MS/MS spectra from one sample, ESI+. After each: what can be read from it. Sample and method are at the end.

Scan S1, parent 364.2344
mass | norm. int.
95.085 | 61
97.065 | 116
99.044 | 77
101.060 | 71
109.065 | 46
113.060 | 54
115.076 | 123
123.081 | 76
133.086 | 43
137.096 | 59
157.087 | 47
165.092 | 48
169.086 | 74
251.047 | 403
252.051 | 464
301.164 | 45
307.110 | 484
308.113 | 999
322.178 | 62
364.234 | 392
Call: Tentative composition C17H34NO7+. Some main peaks are unassigned, so the spectrum may be mixed. RT = 3.0 min

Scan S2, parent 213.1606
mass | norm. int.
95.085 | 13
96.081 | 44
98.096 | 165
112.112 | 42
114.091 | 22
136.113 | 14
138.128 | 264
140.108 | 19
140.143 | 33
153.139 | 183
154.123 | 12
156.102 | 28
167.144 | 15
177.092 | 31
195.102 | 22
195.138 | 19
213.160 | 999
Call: Tentative composition C11H21N2O2+. RT = 4.0 min.
Peak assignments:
  213.160 = C11H21N2O2+ precursor
  156.102 = C8H14NO2+ loss of C3H7N
  154.123 = C9H16NO+ loss of C2H5NO
  153.139 = C9H17N2+ loss of C2H4O2
  140.143 = C9H18N+ loss of C2H3NO2
  140.108 = C8H14NO+ loss of C3H7NO
  138.128 = C9H16N+ loss of C2H5NO2
  136.113 = C9H14N+ loss of C2H7NO2
  114.091 = C6H12NO+ loss of C5H9NO
  112.112 = C7H14N+
  98.096 = C6H12N+
  96.081 = C6H10N+
  95.085 = C7H11+

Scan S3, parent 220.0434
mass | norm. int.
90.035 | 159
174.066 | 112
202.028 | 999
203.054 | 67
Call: Tentative composition C11H10NO2S+. A better scan would help confirm this. Some main peaks are unassigned, so the spectrum may be mixed. RT = 2.9 min

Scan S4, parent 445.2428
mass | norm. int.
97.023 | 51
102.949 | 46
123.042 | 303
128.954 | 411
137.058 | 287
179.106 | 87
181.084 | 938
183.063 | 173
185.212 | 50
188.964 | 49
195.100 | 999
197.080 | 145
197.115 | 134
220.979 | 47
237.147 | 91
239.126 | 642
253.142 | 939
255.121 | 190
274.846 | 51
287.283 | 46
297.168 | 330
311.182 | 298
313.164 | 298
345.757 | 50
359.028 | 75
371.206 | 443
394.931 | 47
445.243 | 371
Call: Tentative composition C20H38NaO9+. RT = 3.4 min.
Peak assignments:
  445.243 = C20H38NaO9+ precursor
  313.164 = C14H26NaO6+
  311.182 = C15H28NaO5+
  297.168 = C14H26NaO5+
  255.121 = C11H20NaO5+
  253.142 = C12H22NaO4+
  239.126 = C11H20NaO4+
  237.147 = C12H22NaO3+
  197.115 = C9H18NaO3+
  197.080 = C8H14NaO4+
  195.100 = C9H16NaO3+
  188.964 = C3H2NaO8+
  183.063 = C7H12NaO4+
  181.084 = C8H14NaO3+
  179.106 = C11H15O2+
  137.058 = C6H10NaO2+
  123.042 = C5H8NaO2+

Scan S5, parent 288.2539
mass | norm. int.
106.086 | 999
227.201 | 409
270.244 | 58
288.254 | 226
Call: Likely Lauryl diethanolamide, CCCCCCCCCCCC(=O)N(CCO)CCO or a close isomer (C16H33NO3, [M+H]+). Likely class: Fatty Acyls. RT = 3.0 min.
Peak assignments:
  288.254 = C16H34NO3+ precursor
  270.244 = C16H32NO2+ loss of H2O
  227.201 = C14H27O2+ loss of C2H7NO
  106.086 = C4H12NO2+
Structure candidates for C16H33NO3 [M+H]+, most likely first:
  0.43 Lauryl diethanolamide, CCCCCCCCCCCC(=O)N(CCO)CCO
  0.57 none of these

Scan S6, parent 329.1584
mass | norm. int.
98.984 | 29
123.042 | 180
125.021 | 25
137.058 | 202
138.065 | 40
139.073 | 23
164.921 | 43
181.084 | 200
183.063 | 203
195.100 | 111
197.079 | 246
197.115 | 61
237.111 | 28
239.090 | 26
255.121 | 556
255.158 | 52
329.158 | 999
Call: Tentative composition C14H26NaO7+. A better scan would help confirm this. RT = 3.3 min.
Peak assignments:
  329.158 = C14H26NaO7+ precursor
  255.158 = C12H24NaO4+ loss of C2H2O3
  255.121 = C11H20NaO5+ loss of C3H6O2
  239.090 = C10H16NaO5+ loss of C4H10O2
  237.111 = C11H18NaO4+ loss of C3H8O3
  197.115 = C9H18NaO3+
  197.079 = C8H14NaO4+
  195.100 = C9H16NaO3+
  183.063 = C7H12NaO4+
  181.084 = C8H14NaO3+
  139.073 = C6H12NaO2+
  137.058 = C6H10NaO2+
  125.021 = C4H6NaO3+
  123.042 = C5H8NaO2+

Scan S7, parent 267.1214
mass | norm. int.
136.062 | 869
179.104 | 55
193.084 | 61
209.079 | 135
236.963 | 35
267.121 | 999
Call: Tentative composition C12H20NaO5+. The call may need more than this one scan. RT = 3.4 min

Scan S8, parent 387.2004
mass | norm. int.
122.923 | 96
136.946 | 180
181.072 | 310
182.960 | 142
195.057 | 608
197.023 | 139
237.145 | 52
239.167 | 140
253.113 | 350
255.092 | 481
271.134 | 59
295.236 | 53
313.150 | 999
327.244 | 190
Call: Tentative composition C17H32NaO8+. A better scan would help confirm this. Some main peaks are unassigned, so the spectrum may be mixed. RT = 3.3 min

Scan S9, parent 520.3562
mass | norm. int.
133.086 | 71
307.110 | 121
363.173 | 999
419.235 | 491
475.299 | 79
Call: C30H51NO4P+; most likely C30H47O4P as [M+NH4]+. No structure assigned. RT = 2.9 min.
Peak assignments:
  475.299 = C28H44O4P+ loss of C2H7N
  419.235 = C24H36O4P+
  363.173 = C20H28O4P+
  307.110 = C16H20O4P+
Structure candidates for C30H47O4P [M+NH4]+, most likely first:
  0.37 bis(2,4-ditert-butylphenyl) ethyl phosphate, CCOP(=O)(Oc1ccc(C(C)(C)C)cc1C(C)(C)C)Oc1ccc(C(C)(C)C)cc1C(C)(C)C
  0.63 none of these

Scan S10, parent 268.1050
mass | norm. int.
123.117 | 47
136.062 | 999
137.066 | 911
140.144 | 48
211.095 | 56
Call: [M+H]+ of C10H13N5O4; a weak lead is Adenosine, Nc1ncnc2c1ncn2C1OC(CO)C(O)C1O or something close to it. A better scan would help confirm this. RT = 3.8 min.
Peak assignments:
  136.062 = C5H6N5+
Structure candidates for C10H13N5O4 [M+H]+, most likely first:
  0.31 Adenosine, Nc1ncnc2c1ncn2C1OC(CO)C(O)C1O
  0.03 2-(hydroxymethyl)-5-(2-imino-1H-purin-9-yl)oxolane-3,4-diol, N=c1nc2c(c[nH]1)ncn2C1OC(CO)C(O)C1O
  0.66 none of these

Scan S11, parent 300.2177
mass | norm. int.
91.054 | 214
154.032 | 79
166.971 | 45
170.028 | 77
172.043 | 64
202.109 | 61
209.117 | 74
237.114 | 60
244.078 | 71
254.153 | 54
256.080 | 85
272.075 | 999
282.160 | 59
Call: Tentative composition C16H30NO4+. A better scan would help confirm this. RT = 2.8 min

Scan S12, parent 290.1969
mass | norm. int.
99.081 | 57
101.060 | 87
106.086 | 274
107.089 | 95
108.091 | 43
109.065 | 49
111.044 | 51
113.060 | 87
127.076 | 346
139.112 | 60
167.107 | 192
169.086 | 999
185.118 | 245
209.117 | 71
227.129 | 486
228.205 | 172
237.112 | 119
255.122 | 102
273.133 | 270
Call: Tentative composition C14H28NO5+. RT = 3.2 min

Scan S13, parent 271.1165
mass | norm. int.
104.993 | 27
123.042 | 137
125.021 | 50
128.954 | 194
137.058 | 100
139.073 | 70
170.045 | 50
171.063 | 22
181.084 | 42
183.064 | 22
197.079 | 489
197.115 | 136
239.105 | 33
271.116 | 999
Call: Mass differences fit C2H2O3 to 197.115, C5H8O4 to 139.073. RT = 3.4 min

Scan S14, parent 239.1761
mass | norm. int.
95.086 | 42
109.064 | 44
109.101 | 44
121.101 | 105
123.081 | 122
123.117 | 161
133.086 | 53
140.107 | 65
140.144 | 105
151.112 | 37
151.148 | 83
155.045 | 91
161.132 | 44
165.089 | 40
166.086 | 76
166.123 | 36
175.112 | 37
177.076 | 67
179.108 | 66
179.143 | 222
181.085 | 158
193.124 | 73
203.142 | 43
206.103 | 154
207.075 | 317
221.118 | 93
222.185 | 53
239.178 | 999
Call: By mass alone: 161.132 C12H17+, 151.148 C11H19+, 151.112 C10H15O+, 140.144 C9H18N+, 140.107 C8H14NO+, 123.117 C9H15+, 123.081 C8H11O+, 121.101 C9H13+, 109.101 C8H13+, 95.086 C7H11+. RT = 4.0 min

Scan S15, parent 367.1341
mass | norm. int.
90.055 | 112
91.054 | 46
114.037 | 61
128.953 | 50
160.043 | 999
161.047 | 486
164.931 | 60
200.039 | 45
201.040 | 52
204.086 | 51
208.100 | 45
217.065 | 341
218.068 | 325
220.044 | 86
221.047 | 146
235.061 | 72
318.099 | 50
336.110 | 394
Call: Tentatively COC(=O)C(NC(=O)Cc1ccccc1)C1NC(C(=O)O)C(C)(C)S1 (C17H22N2O5S, [M+H]+). A better scan would help confirm this. RT = 3.6 min.
Peak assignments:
  235.061 = C12H11O5+
  218.068 = C11H10N2O3+•
  208.100 = C8H18NO3S+
  204.086 = C8H14NO5+
  200.039 = C8H10NO3S+
  160.043 = C6H10NO2S+
  114.037 = C5H8NS+
  91.054 = C7H7+
  90.055 = C3H8NO2+
Structure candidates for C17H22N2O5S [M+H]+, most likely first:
  0.60 COC(=O)C(NC(=O)Cc1ccccc1)C1NC(C(=O)O)C(C)(C)S1
  0.40 none of these

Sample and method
Species: Homo sapiens
MS platform: LTQ Orbitrap Velos
Preparation in this study: MPLEx chloroform/methanol extraction of cells; lipid (organic) phase dried and analysed by LC-MS/MS on an LTQ Orbitrap Velos, HSS T3 column, positive mode.
This injection: material: primary lung fibroblasts; treatment: mock infection (no virus); time: 12 h; method: lipidomics LC-MS/MS, positive mode, HSS T3, LTQ Orbitrap Velos
Study: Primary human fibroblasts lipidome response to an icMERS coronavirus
